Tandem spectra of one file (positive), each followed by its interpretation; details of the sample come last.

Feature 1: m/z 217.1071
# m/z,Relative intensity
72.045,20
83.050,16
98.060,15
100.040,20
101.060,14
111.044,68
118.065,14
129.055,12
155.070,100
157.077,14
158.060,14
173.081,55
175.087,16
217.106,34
C10H17O5+; most likely C10H16O5 as [M+H]+. No structure assigned. Confidence 0.77. tR 5.2 min.
Peak formulas, by exact mass: 83.050: C5H7O+ (C5H10O4 lost) | 101.060: C5H9O2+ (C5H8O3 lost) | 111.044: C6H7O2+ (C4H10O3 lost) | 129.055: C6H9O3+ (C4H8O2 lost) | 155.070: C8H11O3+ (C2H6O2 lost) | 173.081: C8H13O4+ (C2H4O lost) | 217.106: C10H17O5+ (precursor)
Structure candidates, most likely first: Lactone G (AA-DEG), O=C1CCCCC(=O)OCCOCCO1 as [M+H]+ 30% | bis(2-hydroxyethyl) hexanedioate, O=C(CCCCC(=O)OCCO)OCCO as [M+H-H2O]+ 17% | something else 53%

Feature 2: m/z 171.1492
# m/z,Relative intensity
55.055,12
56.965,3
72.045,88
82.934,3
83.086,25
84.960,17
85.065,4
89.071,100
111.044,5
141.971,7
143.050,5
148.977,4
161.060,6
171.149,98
[M+H]+ of C9H18N2O; best candidate, uncertain: 3-Cyclohexyl-1,1-dimethylurea, CN(C)C(=O)NC1CCCCC1. A better scan would help confirm this. Confidence 0.62. tR 5.1 min.
Peak formulas, by exact mass: 55.055: C4H7+ (C5H12N2O lost) | 72.045: C3H6NO+ (C6H13N lost) | 83.086: C6H11+ (C3H8N2O lost) | 85.065: C5H9O+ (C4H10N2 lost) | 89.071: C3H9N2O+ (C6H10 lost) | 171.149: C9H19N2O+ (precursor)
Structure candidates for C9H18N2O [M+H]+, most likely first: 3-Cyclohexyl-1,1-dimethylurea, CN(C)C(=O)NC1CCCCC1 62% | something else 38%

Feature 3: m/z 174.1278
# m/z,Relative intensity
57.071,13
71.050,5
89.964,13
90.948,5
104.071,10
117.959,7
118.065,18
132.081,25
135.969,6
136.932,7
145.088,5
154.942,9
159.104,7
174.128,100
[M+H]+ of C12H15N; best candidate, uncertain: 2,2,4-Trimethyl-1,2-dihydroquinoline, CC1=CC(C)(C)Nc2ccccc21. tR 5.2 min.

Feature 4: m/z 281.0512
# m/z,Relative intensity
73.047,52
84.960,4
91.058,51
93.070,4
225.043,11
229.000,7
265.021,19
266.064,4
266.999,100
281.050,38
Reads as siloxane background ion. Confidence 0.95. tR 5.1 min.

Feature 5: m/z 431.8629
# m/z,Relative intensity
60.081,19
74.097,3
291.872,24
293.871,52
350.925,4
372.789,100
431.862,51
Reads as inorganic or metal-containing ion. Confidence 0.80. tR 5.2 min.

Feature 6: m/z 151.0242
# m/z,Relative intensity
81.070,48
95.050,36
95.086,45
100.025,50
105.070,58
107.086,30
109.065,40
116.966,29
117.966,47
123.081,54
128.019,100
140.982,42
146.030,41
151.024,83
No annotation. tR 5.1 min.

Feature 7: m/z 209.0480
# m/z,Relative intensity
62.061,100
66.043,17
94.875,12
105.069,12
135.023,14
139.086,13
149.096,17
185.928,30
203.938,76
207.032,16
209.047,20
Reads as inorganic or metal-containing ion. A better scan would help confirm this. Confidence 0.78. tR 5.1 min.

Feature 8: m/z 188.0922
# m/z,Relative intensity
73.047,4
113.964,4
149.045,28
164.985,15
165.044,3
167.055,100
Reads as siloxane background ion. Confidence 0.95. tR 5.1 min.

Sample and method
Species: Rivularia sp.
Acquired on: Q Exactive HF
Study design: Method validation of native metabolomics, where chymotrypsin is infused post-column to detect protein-small molecule binding. Runs include a cyanobacterial crude extract, blanks, QC and standards or purified compounds tested for binding.
Preparation in this study: Methanol extract or standards injected on Kinetex C18 micro-flow column (150x1 mm) with water/acetonitrile 0.1% formic acid gradient; post-column ammonium acetate make-up and chymotrypsin infusion; Q Exactive HF, positive mode.
Sample: material: cyanobacterial biofilm crude extract
Title: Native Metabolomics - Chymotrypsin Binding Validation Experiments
Tags: Native Metabolomics, Protease Binder, Protein-Metabolite Interaction
